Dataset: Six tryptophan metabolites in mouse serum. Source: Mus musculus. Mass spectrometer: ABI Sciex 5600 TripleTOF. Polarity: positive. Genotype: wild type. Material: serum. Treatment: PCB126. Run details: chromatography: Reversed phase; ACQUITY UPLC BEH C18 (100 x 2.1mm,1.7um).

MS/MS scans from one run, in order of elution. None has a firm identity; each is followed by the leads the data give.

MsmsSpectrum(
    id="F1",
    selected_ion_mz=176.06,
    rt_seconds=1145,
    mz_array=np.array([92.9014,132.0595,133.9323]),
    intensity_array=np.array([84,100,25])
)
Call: Likely inorganic or metal-containing ion. A better scan would help confirm this. (p = 0.78)

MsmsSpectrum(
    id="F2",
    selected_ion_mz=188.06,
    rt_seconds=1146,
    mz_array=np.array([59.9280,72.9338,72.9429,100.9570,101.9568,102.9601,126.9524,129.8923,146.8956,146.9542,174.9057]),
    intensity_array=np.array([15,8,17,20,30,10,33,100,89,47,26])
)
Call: Likely inorganic or metal-containing ion. (p = 0.80)

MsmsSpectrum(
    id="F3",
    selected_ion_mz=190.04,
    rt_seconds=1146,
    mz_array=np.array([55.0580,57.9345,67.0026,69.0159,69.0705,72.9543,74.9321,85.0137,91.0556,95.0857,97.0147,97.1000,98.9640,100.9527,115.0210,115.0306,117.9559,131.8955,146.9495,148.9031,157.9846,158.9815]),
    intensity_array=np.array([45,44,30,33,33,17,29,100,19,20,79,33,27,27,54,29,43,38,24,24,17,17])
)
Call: Likely inorganic or metal-containing ion. A better scan would help confirm this. (p = 0.78)
